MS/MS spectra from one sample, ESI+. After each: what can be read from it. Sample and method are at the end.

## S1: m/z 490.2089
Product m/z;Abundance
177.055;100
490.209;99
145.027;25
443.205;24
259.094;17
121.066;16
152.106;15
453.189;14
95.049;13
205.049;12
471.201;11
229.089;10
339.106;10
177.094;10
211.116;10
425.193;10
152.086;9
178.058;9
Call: Best ion formula, uncertain: C25H32NO9+. A better scan would help confirm this. Estimated probability 0.86. Observed at 2.2 min.
Assigned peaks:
490.209 C25H32NO9+ (precursor)
339.106 C16H19O8+
205.049 C11H9O4+
177.055 C10H9O3+
121.066 C8H9O+
95.049 C6H7O+

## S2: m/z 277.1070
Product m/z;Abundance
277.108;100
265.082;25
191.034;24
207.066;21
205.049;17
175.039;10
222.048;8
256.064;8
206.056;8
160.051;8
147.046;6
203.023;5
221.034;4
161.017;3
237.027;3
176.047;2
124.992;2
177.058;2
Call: C15H17O5+; most likely C15H16O5 as [M+H]+. No structure assigned. Class: Coumarins and derivatives. Estimated probability 0.92. Observed at 2.8 min.
Assigned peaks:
277.108 C15H17O5+ (precursor)
207.066 C11H11O4+ loss of C4H6O
205.049 C11H9O4+ loss of C4H8O
191.034 C10H7O4+ loss of C5H10O
175.039 C10H7O3+

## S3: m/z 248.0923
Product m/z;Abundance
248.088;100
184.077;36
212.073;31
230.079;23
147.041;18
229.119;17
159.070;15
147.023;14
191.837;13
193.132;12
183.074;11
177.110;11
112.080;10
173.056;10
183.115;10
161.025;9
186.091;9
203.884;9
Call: Mass differences fit 2 H2O to 212.073, CH2O2 + H2O to 184.077. No confident formula. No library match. Observed at 1.5 min.

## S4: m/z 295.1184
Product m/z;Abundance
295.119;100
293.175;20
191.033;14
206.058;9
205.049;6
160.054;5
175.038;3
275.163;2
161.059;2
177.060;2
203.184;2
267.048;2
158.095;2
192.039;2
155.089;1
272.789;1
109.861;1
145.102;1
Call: Composition C15H19O6+; not identified further. Class: Coumarins and derivatives. Estimated probability 0.96. Observed at 2.4 min.
Assigned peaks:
295.119 C15H19O6+ (precursor)
205.049 C11H9O4+ loss of C4H10O2
191.033 C10H7O4+
145.102 C11H13+

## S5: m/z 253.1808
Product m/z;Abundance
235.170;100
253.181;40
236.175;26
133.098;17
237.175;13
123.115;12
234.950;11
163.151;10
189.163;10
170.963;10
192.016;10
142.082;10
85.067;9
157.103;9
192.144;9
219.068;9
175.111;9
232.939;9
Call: Best ion formula, uncertain: C15H25O3+. Estimated probability 0.84. Observed at 2.7 min.
Assigned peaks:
253.181 C15H25O3+ (precursor)
235.170 C15H23O2+ loss of H2O
189.163 C14H21+ loss of CH2O2 + H2O
175.111 C12H15O+ loss of C3H10O2
157.103 C12H13+ loss of C3H12O3

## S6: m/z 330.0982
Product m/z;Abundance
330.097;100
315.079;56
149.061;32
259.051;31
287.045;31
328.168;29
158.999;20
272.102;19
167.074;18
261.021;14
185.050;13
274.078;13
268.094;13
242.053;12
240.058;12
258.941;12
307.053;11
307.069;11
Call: Composition C17H16NO6+; not identified further. A better scan would help confirm this. Much of the strong signal is not assigned to this ion. Observed at 2.9 min.

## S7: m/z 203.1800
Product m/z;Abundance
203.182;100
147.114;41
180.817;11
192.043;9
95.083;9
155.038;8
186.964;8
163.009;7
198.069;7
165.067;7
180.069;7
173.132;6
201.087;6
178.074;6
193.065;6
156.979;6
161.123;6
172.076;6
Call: Composition C15H23+; not identified further. A better scan would help confirm this. Observed at 2.1 min.

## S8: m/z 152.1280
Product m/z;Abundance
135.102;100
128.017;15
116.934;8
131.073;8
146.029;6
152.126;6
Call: Best ion formula, uncertain: C6H18NO3+. Estimated probability 0.83. Observed at 1.3 min.
Assigned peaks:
135.102 C6H15O3+ loss of NH3

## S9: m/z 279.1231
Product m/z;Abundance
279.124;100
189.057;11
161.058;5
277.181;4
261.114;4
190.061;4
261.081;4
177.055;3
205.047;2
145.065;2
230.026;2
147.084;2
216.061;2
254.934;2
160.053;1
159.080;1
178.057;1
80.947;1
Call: C15H19O5+; most likely C15H18O5 as [M+H]+. No structure assigned. Observed at 3.1 min.

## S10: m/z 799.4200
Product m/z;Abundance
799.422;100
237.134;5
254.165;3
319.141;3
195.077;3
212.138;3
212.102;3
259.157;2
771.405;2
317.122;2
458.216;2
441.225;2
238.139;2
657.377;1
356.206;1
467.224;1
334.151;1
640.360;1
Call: No confident formula. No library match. Observed at 2.2 min.

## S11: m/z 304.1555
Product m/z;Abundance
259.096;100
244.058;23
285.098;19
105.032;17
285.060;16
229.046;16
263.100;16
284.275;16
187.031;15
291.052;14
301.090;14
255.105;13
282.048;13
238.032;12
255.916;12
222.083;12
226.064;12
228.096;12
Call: Best ion formula, uncertain: C17H22NO4+. Much of the strong signal is not assigned to this ion. Observed at 2.3 min.

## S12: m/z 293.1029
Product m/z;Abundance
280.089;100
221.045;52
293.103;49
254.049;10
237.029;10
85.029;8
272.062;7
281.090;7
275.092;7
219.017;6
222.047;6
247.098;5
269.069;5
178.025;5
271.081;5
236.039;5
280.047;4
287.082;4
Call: Best ion formula, uncertain: C15H17O6+. A better scan would help confirm this. Much of the strong signal is not assigned to this ion. Observed at 2.8 min.

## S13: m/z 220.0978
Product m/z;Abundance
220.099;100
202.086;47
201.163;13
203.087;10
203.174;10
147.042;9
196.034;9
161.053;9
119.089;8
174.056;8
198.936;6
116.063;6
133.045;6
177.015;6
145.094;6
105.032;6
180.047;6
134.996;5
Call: Best ion formula, uncertain: C12H14NO3+. Observed at 1.5 min.

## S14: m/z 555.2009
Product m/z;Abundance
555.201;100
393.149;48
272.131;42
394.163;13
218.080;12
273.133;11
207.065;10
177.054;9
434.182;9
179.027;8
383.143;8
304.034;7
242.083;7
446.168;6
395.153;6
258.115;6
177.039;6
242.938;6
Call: Mass differences fit C6H10O5 to 393.149. No confident formula. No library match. Observed at 2.5 min.

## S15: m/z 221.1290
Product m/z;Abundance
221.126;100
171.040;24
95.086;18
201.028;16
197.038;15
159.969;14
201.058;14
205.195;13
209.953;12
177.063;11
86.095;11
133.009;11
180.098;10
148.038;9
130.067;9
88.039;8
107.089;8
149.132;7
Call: Mass differences fit C3H9NO2 to 130.067. By mass alone: 95.086 C7H11+, 88.039 C3H6NO2+. No confident formula. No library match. Observed at 0.6 min.

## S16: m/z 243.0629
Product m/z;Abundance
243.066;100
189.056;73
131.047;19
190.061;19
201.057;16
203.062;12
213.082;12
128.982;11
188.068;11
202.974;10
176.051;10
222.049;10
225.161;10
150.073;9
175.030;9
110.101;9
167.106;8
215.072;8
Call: Best ion formula, uncertain: C12H12NaO4+. Observed at 2.7 min.

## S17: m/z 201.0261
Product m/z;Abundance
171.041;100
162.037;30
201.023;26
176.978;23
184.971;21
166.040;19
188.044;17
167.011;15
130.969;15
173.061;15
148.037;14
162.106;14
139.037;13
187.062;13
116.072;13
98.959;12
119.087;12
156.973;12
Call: No confident formula. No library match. Observed at 0.6 min.

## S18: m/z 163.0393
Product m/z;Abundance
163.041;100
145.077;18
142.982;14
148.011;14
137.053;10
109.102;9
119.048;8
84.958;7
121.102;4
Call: No confident formula. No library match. Observed at 2.1 min.

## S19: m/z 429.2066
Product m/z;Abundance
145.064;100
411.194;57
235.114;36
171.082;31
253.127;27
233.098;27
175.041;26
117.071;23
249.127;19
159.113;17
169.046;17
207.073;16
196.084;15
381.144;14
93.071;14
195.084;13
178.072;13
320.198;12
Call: Best ion formula, uncertain: C28H29O4+. This ion alone may not settle the call. Observed at 3.0 min.

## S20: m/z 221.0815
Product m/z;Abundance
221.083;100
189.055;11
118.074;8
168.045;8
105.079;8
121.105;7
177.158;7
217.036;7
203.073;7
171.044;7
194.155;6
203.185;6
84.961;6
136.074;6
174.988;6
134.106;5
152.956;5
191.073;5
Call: Best ion formula, uncertain: C12H13O4+. Observed at 2.7 min.

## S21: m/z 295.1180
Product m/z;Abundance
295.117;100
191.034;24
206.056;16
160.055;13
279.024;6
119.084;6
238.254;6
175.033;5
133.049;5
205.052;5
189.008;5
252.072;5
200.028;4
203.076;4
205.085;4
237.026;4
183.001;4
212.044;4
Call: C15H19O6+; most likely C15H18O6 as [M+H]+. No structure assigned. Observed at 1.9 min.

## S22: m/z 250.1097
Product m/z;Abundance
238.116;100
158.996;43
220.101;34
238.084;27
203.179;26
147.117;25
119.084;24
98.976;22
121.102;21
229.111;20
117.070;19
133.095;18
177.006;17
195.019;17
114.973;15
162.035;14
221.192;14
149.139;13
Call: Mass differences fit CH2O to 220.101. By mass alone: 121.102 C9H13+, 117.070 C9H9+. No confident formula. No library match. Observed at 2.4 min.

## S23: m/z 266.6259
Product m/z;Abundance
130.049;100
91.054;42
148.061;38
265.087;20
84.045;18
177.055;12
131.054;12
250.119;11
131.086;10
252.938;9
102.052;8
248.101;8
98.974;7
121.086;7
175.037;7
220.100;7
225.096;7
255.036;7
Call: No confident formula. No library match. Observed at 1.9 min.

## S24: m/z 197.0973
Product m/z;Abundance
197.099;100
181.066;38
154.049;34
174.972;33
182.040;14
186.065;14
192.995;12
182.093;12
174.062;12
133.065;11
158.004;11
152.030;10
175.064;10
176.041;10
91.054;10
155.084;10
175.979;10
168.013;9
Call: By mass alone: 91.054 C7H7+. Possible markers: 91.054 (benzyl or tropylium). No confident formula. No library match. Observed at 2.7 min.

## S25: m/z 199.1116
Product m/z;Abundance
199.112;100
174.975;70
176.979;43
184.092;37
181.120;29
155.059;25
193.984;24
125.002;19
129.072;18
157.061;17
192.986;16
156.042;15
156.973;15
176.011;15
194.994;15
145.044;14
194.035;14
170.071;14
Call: Best ion formula, uncertain: C14H15O+. This spectrum alone may not be enough to confirm it. Much of the strong signal is not assigned to this ion. Observed at 2.7 min.

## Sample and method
Organism or sample type: Citrus sinensis
MS platform: maXis 4G
Preparation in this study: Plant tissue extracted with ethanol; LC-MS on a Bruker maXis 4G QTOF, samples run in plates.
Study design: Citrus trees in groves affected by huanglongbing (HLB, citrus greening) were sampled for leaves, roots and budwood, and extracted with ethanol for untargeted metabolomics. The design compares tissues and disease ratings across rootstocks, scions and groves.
Sample metadata: genotype: rootstock: Sour Orange; hlb disease rating: 4.5; material: Roots; health: Sick; strain: Parson Brown
Title: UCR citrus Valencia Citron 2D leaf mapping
